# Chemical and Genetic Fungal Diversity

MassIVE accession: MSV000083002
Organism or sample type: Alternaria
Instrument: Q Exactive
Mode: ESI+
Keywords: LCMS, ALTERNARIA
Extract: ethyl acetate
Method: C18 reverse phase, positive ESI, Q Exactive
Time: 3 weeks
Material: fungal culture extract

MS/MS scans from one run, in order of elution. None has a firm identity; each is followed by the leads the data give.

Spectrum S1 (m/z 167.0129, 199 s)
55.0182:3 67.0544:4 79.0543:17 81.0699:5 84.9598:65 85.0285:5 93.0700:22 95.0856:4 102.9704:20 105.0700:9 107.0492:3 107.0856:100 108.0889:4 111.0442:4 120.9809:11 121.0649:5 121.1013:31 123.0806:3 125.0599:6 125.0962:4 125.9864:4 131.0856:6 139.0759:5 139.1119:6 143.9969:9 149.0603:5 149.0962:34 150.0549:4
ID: Likely inorganic or metal-containing ion. A better scan would help confirm this. Confidence 0.78.

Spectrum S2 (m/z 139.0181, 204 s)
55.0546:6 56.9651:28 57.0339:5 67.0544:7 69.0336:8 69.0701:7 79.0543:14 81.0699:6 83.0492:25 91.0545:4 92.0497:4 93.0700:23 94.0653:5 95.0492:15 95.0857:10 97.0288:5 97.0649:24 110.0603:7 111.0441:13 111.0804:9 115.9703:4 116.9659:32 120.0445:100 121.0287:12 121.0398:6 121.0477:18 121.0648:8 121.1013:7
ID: No formula scored well. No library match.

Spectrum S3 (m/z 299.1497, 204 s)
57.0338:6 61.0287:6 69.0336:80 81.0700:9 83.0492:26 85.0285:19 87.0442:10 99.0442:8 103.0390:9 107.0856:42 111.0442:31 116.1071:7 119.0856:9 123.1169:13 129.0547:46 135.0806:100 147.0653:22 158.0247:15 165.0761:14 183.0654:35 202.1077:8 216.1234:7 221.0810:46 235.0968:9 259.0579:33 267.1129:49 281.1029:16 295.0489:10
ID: C15H23O6+; most likely C15H22O6 as [M+H]+. No structure assigned. Confidence 0.78.
Peak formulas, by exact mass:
- 57.0338: C3H5O+
- 61.0287: C2H5O2+
- 69.0336: C4H5O+
- 81.0700: C6H9+
- 83.0492: C5H7O+
- 85.0285: C4H5O2+
- 87.0442: C4H7O2+
- 99.0442: C5H7O2+
- 103.0390: C4H7O3+
- 107.0856: C8H11+
- 111.0442: C6H7O2+
- 119.0856: C9H11+
- 123.1169: C9H15+
- 129.0547: C6H9O3+
- 135.0806: C9H11O+
- 147.0653: C6H11O4+
- 165.0761: C6H13O5+
- 183.0654: C9H11O4+
- 221.0810: C12H13O4+
- 235.0968: C13H15O4+
Ranked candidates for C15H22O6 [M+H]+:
- Cc1ccc(C2OC(CO)C(O)C(C(O)CO)O2)cc1C (19%)
- Cc1ccc(C2OCC(O)C(C(O)C(O)CO)O2)cc1C (5%)
- none of these (76%)

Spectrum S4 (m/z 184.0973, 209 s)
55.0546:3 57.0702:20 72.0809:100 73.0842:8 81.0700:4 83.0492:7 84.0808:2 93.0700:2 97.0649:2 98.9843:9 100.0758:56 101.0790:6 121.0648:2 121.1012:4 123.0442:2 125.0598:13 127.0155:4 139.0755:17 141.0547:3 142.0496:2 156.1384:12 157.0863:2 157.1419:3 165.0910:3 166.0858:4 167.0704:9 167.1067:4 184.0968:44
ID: C9H14NO3+; most likely C9H13NO3 as [M+H]+. No structure assigned. Confidence 0.84.
Peak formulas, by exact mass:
- 57.0702: C4H9+
- 72.0809: C4H10N+
- 83.0492: C5H7O+
- 100.0758: C5H10NO+
- 125.0598: C7H9O2+
- 139.0755: C8H11O2+
- 166.0858: C9H12NO2+
- 167.0704: C9H11O3+
- 184.0968: C9H14NO3+ (precursor)
Ranked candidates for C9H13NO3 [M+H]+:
- 3-Aipta, CC(=O)C1=C(O)C(C(C)C)NC1=O (25%)
- 5-ethyl-3-(1-hydroxyethylidene)piperidine-2,4-dione, CCC1CNC(=O)C(=C(C)O)C1=O (9%)
- none of these (66%)

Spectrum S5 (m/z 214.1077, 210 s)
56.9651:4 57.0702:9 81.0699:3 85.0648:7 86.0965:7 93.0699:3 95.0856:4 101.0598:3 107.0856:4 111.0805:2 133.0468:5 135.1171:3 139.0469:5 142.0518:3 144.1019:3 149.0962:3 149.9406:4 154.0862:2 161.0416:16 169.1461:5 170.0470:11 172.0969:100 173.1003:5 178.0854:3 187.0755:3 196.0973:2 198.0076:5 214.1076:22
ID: C10H16NO4+; most likely C10H15NO4 as [M+H]+. No structure assigned. Confidence 0.76.
Peak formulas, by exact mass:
- 57.0702: C4H9+
- 85.0648: C5H9O+
- 86.0965: C5H12N+
- 95.0856: C7H11+
- 172.0969: C8H14NO3+
- 214.1076: C10H16NO4+ (precursor)

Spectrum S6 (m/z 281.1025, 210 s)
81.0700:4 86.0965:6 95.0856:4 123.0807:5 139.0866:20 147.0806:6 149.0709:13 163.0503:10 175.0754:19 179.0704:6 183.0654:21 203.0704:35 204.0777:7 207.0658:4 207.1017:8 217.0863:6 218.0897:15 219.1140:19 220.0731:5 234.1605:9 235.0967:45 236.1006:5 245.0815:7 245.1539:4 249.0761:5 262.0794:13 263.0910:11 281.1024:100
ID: Losses from the precursor: H2O to 263.0910, 2 H2O to 245.0815, CH2O2 to 235.0967, C2H2O3 to 207.1017. By mass alone: 139.0866 C7H11N2O+, 123.0807 C8H11O+, 95.0856 C7H11+, 86.0965 C5H12N+, 81.0700 C6H9+. No formula scored well. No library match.

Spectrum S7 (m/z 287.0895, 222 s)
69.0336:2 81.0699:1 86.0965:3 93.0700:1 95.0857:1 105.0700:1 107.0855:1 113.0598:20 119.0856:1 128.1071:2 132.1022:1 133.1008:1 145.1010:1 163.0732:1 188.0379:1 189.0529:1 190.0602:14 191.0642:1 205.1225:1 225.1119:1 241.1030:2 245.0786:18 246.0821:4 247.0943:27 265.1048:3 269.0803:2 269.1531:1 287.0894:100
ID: C14H16NaO5+; most likely C14H16O5 as [M+Na]+. No structure assigned. Another ion of the same compound would help confirm this. Confidence 0.85.
Peak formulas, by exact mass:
- 69.0336: C4H5O+
- 113.0598: C6H9O2+
- 163.0732: C8H12NaO2+
- 190.0602: C9H11NaO3+•
- 245.0786: C12H14NaO4+
- 287.0894: C14H16NaO5+ (precursor)

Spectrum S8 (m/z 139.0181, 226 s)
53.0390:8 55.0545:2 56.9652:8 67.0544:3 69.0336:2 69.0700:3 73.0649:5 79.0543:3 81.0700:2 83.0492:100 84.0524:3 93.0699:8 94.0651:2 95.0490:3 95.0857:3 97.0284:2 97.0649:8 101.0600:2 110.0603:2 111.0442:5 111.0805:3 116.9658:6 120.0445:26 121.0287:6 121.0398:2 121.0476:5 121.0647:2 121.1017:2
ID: No formula scored well. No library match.

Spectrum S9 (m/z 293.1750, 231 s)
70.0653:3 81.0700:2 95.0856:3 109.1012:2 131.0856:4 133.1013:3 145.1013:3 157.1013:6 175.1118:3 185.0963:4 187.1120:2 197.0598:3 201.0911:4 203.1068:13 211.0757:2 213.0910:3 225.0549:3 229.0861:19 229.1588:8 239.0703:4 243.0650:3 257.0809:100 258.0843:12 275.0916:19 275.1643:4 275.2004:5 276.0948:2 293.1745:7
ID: Composition C17H25O4+; not identified further. A better scan would help confirm this. Some main peaks are unassigned, so the spectrum may be mixed.

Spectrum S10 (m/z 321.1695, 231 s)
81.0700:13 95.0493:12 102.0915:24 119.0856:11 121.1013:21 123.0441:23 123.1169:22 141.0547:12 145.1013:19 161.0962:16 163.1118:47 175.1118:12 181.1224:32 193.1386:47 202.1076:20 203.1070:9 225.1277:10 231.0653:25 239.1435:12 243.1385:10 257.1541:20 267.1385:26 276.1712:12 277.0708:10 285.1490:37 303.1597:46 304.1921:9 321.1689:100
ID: C18H25O5+; most likely C18H24O5 as [M+H]+. No structure assigned. Confidence 0.91.
Peak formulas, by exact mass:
- 81.0700: C6H9+
- 95.0493: C6H7O+
- 119.0856: C9H11+
- 123.0441: C7H7O2+
- 123.1169: C9H15+
- 141.0547: C7H9O3+
- 145.1013: C11H13+
- 161.0962: C11H13O+
- 163.1118: C11H15O+
- 175.1118: C12H15O+
- 181.1224: C11H17O2+
- 203.1070: C13H15O2+
- 225.1277: C16H17O+
- 239.1435: C17H19O+
- 243.1385: C16H19O2+
- 257.1541: C17H21O2+
- 267.1385: C18H19O2+
- 276.1712: C17H24O3+•
- 285.1490: C18H21O3+
- 303.1597: C18H23O4+
- 321.1689: C18H25O5+ (precursor)
Ranked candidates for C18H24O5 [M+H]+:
- CC12CCC3C(CCC4(O)C(O)C(=O)C=CC34O)C1CCC2=O (4%)
- Tricycloalternarene L, CC(CCC(=O)O)C1=CCC2(C)OC3=C(CC12)C(=O)CCC3O (3%)
- Tricycloalternarene a, CC(CCC(=O)O)C1=CCC2(C)OC3=C(CC12)C(=O)C(O)CC3 (3%)
- none of these (90%)

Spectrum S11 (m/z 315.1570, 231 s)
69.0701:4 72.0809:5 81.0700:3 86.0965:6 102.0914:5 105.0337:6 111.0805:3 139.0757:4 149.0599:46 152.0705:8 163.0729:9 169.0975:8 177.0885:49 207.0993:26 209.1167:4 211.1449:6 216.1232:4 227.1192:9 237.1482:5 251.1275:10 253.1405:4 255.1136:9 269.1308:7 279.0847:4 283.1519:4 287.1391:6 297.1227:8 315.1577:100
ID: By mass alone: 169.0975 C8H13N2O2+, 152.0705 C8H10NO2+, 139.0757 C8H11O2+, 111.0805 C7H11O+, 102.0914 C5H12NO+, 86.0965 C5H12N+, 81.0700 C6H9+, 72.0809 C4H10N+, 69.0701 C5H9+. No formula scored well. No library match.

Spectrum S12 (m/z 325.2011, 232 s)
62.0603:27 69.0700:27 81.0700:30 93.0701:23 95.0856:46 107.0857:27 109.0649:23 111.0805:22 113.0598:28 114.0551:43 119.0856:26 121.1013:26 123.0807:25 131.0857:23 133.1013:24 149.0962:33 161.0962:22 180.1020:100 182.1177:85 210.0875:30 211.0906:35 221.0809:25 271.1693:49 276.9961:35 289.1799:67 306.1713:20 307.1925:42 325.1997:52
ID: Composition C18H29O5+; not identified further. Confidence 1.00.
Peak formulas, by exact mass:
- 69.0700: C5H9+
- 81.0700: C6H9+
- 93.0701: C7H9+
- 95.0856: C7H11+
- 107.0857: C8H11+
- 109.0649: C7H9O+
- 111.0805: C7H11O+
- 113.0598: C6H9O2+
- 119.0856: C9H11+
- 123.0807: C8H11O+
- 131.0857: C10H11+
- 133.1013: C10H13+
- 149.0962: C10H13O+
- 161.0962: C11H13O+
- 271.1693: C18H23O2+
- 289.1799: C18H25O3+
- 325.1997: C18H29O5+ (precursor)

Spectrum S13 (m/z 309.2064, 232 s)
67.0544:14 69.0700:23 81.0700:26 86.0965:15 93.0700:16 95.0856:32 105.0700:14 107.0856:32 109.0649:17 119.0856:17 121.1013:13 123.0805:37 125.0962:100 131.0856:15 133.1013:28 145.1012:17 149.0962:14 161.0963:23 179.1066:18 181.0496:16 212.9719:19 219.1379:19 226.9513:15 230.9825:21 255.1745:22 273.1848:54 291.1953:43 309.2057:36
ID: Losses from the precursor: H2O to 291.1953, 2 H2O to 273.1848, 3 H2O to 255.1745. By mass alone: 149.0962 C10H13O+, 145.1012 C11H13+, 133.1013 C10H13+, 131.0856 C10H11+, 125.0962 C8H13O+, 123.0805 C8H11O+, 119.0856 C9H11+, 109.0649 C7H9O+, 107.0856 C8H11+, 105.0700 C8H9+, 95.0856 C7H11+, 93.0700 C7H9+, 86.0965 C5H12N+, 81.0700 C6H9+, 69.0700 C5H9+, 67.0544 C5H7+. No formula scored well. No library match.

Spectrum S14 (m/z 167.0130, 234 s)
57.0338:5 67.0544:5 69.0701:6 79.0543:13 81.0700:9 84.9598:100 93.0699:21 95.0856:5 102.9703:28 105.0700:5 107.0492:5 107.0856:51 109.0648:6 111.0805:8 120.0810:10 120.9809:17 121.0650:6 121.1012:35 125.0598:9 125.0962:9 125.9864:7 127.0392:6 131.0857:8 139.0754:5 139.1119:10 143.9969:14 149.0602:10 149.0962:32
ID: Probably not a sample metabolite as such: calcium adduct ion, CaC5H7N2O2+. A better scan would help confirm this. Confidence 0.74.

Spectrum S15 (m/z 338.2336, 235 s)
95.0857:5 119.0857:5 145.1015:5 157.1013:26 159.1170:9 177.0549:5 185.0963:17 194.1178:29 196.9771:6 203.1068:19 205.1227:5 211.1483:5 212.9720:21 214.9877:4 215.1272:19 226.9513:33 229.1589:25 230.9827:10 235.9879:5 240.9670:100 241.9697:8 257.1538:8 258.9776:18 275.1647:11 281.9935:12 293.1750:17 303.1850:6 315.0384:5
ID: Composition C19H32NO4+; not identified further. Some main peaks are unassigned, so the spectrum may be mixed.

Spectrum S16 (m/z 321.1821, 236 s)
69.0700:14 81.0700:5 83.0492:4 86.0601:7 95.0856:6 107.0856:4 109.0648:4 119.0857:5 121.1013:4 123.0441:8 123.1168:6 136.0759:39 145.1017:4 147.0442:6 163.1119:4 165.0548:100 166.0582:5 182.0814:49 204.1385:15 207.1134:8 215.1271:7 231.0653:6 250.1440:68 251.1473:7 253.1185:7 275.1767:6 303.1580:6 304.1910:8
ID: C17H25N2O4+; most likely C17H24N2O4 as [M+H]+. No structure assigned. Confidence 0.77.
Peak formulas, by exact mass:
- 69.0700: C5H9+
- 81.0700: C6H9+
- 83.0492: C5H7O+
- 86.0601: C4H8NO+
- 95.0856: C7H11+
- 107.0856: C8H11+
- 109.0648: C7H9O+
- 119.0857: C9H11+
- 123.0441: C7H7O2+
- 123.1168: C9H15+
- 136.0759: C8H10NO+
- 147.0442: C9H7O2+
- 163.1119: C11H15O+
- 165.0548: C9H9O3+
- 182.0814: C9H12NO3+
- 204.1385: C13H18NO+
- 207.1134: C11H15N2O2+
- 215.1271: C11H19O4+
- 250.1440: C14H20NO3+
- 253.1185: C12H17N2O4+
Ranked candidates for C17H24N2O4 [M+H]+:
- CC(C)=CCOc1ccc(CC(NC(=O)C(C)N)C(=O)O)cc1 (in silico) (15%)
- none of these (85%)

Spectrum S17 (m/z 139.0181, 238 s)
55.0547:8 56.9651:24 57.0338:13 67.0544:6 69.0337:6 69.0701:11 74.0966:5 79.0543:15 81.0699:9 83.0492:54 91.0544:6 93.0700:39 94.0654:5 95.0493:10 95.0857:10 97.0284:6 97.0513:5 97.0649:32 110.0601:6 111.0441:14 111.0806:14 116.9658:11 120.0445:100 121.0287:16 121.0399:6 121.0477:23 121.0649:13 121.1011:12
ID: Probably not a sample metabolite as such: calcium adduct ion, CaC4H7N2O+. A better scan would help confirm this. Confidence 0.77.

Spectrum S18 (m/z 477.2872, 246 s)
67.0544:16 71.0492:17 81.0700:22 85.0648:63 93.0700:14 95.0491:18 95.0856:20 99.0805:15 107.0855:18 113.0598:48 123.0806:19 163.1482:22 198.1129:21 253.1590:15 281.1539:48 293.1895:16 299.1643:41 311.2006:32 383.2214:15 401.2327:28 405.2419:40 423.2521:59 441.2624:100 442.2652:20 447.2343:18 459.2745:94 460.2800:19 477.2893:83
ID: By mass alone: 163.1482 C12H19+, 123.0806 C8H11O+, 113.0598 C6H9O2+, 107.0855 C8H11+, 99.0805 C6H11O+, 95.0856 C7H11+, 95.0491 C6H7O+, 93.0700 C7H9+, 85.0648 C5H9O+, 81.0700 C6H9+, 71.0492 C4H7O+, 67.0544 C5H7+. No formula scored well. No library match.

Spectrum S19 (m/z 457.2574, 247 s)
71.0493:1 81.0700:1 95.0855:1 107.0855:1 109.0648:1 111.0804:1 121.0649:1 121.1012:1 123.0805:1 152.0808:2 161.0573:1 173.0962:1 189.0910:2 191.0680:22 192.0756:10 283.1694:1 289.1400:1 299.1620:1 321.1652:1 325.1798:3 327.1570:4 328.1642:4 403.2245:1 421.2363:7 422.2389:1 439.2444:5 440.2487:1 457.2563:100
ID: C25H38NaO6+; most likely C25H38O6 as [M+Na]+. No structure assigned. A better scan would help confirm this. Confidence 0.87.
Peak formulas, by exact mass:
- 71.0493: C4H7O+
- 111.0804: C7H11O+
- 123.0805: C8H11O+
- 173.0962: C12H13O+
- 189.0910: C12H13O2+
- 191.0680: C9H12NaO3+
- 283.1694: C19H23O2+
- 299.1620: C17H24NaO3+
- 327.1570: C18H24NaO4+
- 328.1642: C18H25NaO4+•
- 439.2444: C25H36NaO5+
- 457.2563: C25H38NaO6+ (precursor)
